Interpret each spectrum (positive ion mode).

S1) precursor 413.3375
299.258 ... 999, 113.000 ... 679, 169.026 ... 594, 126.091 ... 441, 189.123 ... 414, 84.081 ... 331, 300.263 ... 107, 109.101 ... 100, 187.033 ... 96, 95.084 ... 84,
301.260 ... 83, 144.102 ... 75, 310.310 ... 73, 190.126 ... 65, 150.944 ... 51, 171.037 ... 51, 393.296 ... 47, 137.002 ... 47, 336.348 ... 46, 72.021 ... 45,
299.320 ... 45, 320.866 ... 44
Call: C23H45N2O4+; most likely C23H44N2O4 as [M+H]+. No structure assigned. Estimated probability 0.74. RT 6.8 min.
Possible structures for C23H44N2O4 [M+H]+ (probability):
  0.06 CCCCCCCCCCCCCCC(=O)NCCCCC(NC(C)=O)C(=O)O (in silico)
  0.06 5-oxo-2-(pentadecanoylamino)-5-(propylamino)pentanoic acid, CCCCCCCCCCCCCCC(=O)NC(CCC(=O)NCCC)C(=O)O
  0.05 CCCCCCCCCCCCCCC(=O)NC(CCCCNC(C)=O)C(=O)O (in silico)
  0.83 something else

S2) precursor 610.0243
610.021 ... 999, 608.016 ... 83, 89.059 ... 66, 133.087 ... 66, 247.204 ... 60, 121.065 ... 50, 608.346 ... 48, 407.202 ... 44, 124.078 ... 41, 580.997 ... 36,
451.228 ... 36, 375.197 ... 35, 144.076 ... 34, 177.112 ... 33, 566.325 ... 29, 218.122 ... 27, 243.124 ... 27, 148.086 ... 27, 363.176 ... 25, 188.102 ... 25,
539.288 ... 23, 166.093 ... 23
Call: Small ions: 144.076 C5H10N3O2+, 89.059 C4H9O2+. Often a marker: 89.059 (polyethylene glycol unit); isomers are possible. No formula scored well. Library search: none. RT 6.9 min.

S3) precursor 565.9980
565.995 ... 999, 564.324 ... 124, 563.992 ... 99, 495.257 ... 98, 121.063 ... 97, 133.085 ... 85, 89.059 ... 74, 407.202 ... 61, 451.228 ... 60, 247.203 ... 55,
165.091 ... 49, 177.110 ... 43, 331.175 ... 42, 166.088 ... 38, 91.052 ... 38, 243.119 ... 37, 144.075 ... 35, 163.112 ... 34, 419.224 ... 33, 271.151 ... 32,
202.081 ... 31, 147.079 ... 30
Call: Small ions: 163.112 C11H15O+, 89.059 C4H9O2+. Often a marker: 89.059 (polyethylene glycol unit); isomers are possible. No formula scored well. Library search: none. RT 6.9 min.

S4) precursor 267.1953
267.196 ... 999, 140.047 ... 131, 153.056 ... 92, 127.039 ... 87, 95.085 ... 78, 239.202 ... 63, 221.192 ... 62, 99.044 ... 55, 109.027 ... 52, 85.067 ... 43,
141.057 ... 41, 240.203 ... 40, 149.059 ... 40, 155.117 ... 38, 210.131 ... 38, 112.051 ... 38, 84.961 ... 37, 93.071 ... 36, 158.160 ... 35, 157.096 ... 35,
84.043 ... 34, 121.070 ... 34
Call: Tentative composition C16H27O3+. RT 7.4 min.

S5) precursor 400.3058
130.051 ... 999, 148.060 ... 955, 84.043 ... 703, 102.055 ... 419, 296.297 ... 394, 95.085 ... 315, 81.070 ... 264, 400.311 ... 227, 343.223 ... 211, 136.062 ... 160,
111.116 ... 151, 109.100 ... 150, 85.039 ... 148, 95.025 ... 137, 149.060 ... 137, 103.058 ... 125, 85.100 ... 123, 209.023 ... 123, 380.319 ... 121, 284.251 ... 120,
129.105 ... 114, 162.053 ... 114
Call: The ion is C22H42NO5+. RT 7.4 min.

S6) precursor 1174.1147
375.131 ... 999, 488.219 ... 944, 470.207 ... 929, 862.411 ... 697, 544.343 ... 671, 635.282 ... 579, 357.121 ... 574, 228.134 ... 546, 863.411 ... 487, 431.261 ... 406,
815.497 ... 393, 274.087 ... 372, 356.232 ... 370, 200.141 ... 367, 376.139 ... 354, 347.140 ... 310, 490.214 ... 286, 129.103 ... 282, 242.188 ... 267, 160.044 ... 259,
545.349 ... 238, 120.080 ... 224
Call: Small ions: 129.103 C6H13N2O+, 120.080 C8H10N+. Often a marker: 120.080 (phenylalanine immonium); isomers are possible. No formula scored well. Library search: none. RT 7.7 min.

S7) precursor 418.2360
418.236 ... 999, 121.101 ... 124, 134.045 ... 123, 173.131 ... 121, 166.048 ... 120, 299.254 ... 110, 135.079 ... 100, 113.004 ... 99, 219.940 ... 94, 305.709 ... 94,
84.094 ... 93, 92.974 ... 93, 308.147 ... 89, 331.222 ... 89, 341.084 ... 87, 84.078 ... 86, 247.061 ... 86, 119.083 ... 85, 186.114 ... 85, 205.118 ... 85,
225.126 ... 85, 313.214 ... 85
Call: Tentative composition C25H33NNaO3+. This ion alone may not settle the call. RT 7.7 min.

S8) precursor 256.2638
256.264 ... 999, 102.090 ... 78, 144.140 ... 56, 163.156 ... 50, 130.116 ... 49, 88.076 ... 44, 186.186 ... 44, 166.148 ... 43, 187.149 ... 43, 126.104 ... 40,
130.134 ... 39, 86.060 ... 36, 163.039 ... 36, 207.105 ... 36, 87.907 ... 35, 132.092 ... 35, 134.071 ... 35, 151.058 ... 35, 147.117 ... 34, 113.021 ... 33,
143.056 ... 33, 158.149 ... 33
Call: Fragment formulas: 186.186 C11H24NO+, 88.076 C4H10NO+, 86.060 C4H8NO+. Tentative composition C16H34NO+. RT 7.7 min.

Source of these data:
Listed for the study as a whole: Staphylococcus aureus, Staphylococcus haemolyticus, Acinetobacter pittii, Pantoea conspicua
Mass spectrometer: maXis
Method: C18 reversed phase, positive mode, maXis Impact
Material: bacterial isolate extract
Extract: 50% methanol
Project: Metabolome vs Metagenome Project
Keywords: Bacteria, ISS
Repository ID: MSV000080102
